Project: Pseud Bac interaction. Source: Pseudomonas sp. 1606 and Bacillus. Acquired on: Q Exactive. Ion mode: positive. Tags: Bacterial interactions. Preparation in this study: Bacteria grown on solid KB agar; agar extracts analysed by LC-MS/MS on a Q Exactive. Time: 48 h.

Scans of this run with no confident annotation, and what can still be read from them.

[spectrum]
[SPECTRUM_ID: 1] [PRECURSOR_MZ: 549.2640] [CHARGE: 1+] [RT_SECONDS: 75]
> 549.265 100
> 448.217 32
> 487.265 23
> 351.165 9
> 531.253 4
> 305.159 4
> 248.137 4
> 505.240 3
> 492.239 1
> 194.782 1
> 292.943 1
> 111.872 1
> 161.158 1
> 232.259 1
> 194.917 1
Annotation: Likely formula C23H38N6O8 ([M+Na]+, ion C23H38N6NaO8+). Likely class: Polypeptides. Another ion of the same compound would help confirm this. Confidence 0.84.
Peak assignments: m/z 549.265 precursor; m/z 531.253 C23H36N6NaO7+ (H2O lost); m/z 487.265 C22H36N6NaO5+ (CH2O3 lost); m/z 448.217 C19H31N5NaO6+ (C4H7NO2 lost); m/z 351.165 C14H24N4NaO5+ (C9H14N2O3 lost); m/z 248.137 C11H19N3NaO2+

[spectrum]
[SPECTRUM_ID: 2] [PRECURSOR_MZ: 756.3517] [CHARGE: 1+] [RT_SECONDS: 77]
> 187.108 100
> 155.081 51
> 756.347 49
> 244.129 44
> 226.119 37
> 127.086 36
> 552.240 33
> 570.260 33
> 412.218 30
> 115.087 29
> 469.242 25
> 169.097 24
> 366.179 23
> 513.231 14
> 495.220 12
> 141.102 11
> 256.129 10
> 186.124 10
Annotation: Ion formula probably C31H50N9O13+. Confidence 0.56.
Peak assignments: m/z 756.347 precursor; m/z 256.129 C11H18N3O4+; m/z 244.129 C10H18N3O4+; m/z 226.119 C10H16N3O3+; m/z 187.108 C8H15N2O3+; m/z 186.124 C8H16N3O2+; m/z 169.097 C8H13N2O2+; m/z 155.081 C7H11N2O2+; m/z 141.102 C7H13N2O+; m/z 127.086 C6H11N2O+; m/z 115.087 C5H11N2O+

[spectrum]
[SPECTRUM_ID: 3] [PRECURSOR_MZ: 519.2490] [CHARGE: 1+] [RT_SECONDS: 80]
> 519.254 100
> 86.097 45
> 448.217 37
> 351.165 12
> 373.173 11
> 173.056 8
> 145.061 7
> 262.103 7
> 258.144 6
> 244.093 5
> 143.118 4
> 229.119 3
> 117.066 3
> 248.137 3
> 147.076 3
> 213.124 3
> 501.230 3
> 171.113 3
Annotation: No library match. No confident formula. By mass alone: 173.056 C6H9N2O4+, 171.113 C8H15N2O2+, 147.076 C5H11N2O3+, 145.061 C5H9N2O3+, 143.118 C7H15N2O+, 117.066 C4H9N2O2+, 86.097 C5H12N+. Commonly read as 86.097 (leucine or isoleucine immonium), though other structures fit.

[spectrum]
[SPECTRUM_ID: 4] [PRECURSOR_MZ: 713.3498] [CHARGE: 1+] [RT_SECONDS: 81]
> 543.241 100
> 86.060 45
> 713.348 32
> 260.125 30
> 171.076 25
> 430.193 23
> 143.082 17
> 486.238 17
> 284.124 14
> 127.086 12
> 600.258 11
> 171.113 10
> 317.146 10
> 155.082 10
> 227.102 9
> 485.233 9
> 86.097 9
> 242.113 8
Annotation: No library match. Ranked ion formulas (unconfirmed): C34H53N2O14+ (score 0.09, explains 96%). By mass alone: 171.113 C8H15N2O2+, 171.076 C7H11N2O3+, 155.082 C7H11N2O2+, 143.082 C6H11N2O2+, 127.086 C6H11N2O+, 86.097 C5H12N+, 86.060 C4H8NO+.

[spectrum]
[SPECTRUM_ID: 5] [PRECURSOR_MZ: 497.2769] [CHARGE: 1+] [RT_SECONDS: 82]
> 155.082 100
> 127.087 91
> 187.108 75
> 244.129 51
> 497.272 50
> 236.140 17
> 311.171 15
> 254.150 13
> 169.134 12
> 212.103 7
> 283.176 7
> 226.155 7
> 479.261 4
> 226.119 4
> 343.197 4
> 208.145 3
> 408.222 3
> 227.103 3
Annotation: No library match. No confident formula. By mass alone: 169.134 C9H17N2O+, 155.082 C7H11N2O2+, 127.087 C6H11N2O+.

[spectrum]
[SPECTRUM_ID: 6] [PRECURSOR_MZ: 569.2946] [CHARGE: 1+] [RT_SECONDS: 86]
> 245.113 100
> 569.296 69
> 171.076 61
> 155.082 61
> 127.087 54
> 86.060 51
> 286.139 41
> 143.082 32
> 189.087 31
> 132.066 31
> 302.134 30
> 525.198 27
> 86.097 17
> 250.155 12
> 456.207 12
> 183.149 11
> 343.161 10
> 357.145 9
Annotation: Ion formula probably C25H41N6O9+. Confidence 0.65.
Peak assignments: m/z 569.296 precursor; m/z 343.161 C14H23N4O6+; m/z 302.134 C12H20N3O6+; m/z 286.139 C12H20N3O5+; m/z 250.155 C13H20N3O2+; m/z 245.113 C10H17N2O5+; m/z 189.087 C7H13N2O4+; m/z 183.149 C10H19N2O+; m/z 171.076 C7H11N2O3+; m/z 155.082 C7H11N2O2+; m/z 143.082 C6H11N2O2+; m/z 132.066 C5H10NO3+; m/z 127.087 C6H11N2O+; m/z 86.097 C5H12N+; m/z 86.060 C4H8NO+
Chance of each structure for C25H40N6O9 [M+H]+: 0.14 CC(C)CC(NC(=O)C1CCCN1C(=O)CN)C(=O)NCC(=O)N1CC(O)CC1C(=O)N1CC(O)CC1C(=O)O (in silico); 0.86 something else

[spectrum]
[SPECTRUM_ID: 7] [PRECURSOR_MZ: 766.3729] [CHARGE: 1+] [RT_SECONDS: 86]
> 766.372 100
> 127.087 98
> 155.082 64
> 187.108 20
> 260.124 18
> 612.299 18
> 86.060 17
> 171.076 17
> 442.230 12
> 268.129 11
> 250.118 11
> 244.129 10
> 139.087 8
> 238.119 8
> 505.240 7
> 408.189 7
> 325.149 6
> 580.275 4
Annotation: Likely formula C33H51N9O12 ([M+H]+, ion C33H52N9O12+). Likely class: Polypeptides. Confidence 0.81.
Peak assignments: m/z 766.372 precursor; m/z 612.299 C26H42N7O10+ (C7H10N2O2 lost); m/z 325.149 C13H25O9+; m/z 268.129 C12H18N3O4+; m/z 260.124 C10H18N3O5+; m/z 250.118 C12H16N3O3+; m/z 244.129 C10H18N3O4+; m/z 238.119 C11H16N3O3+; m/z 187.108 C8H15N2O3+; m/z 171.076 C7H11N2O3+; m/z 155.082 C7H11N2O2+; m/z 139.087 C7H11N2O+; m/z 127.087 C6H11N2O+; m/z 86.060 C4H8NO+

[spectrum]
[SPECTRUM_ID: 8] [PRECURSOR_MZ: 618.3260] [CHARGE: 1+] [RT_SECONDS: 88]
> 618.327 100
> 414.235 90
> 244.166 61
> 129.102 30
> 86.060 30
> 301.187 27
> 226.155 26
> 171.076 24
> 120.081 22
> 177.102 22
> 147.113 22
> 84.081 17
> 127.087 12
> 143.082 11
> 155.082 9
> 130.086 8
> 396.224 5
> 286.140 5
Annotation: Likely NCCCCC(NC(=O)C1CCCN1C(=O)CNC(=O)C1CC(O)CN1C(=O)C(Cc1ccccc1)NC(=O)CN)C(=O)O or a close isomer (C29H43N7O8, [M+H]+). Confidence 0.75.
Peak assignments: m/z 618.327 precursor; m/z 414.235 C18H32N5O6+; m/z 396.224 C18H30N5O5+; m/z 301.187 C13H25N4O4+; m/z 286.140 C12H20N3O5+; m/z 244.166 C11H22N3O3+; m/z 226.155 C11H20N3O2+; m/z 177.102 C10H13N2O+; m/z 171.076 C7H11N2O3+; m/z 155.082 C7H11N2O2+; m/z 147.113 C6H15N2O2+; m/z 143.082 C6H11N2O2+; m/z 130.086 C6H12NO2+; m/z 129.102 C6H13N2O+; m/z 127.087 C6H11N2O+; m/z 120.081 C8H10N+; m/z 86.060 C4H8NO+; m/z 84.081 C5H10N+
Chance of each structure for C29H43N7O8 [M+H]+: 0.75 NCCCCC(NC(=O)C1CCCN1C(=O)CNC(=O)C1CC(O)CN1C(=O)C(Cc1ccccc1)NC(=O)CN)C(=O)O; 0.25 something else
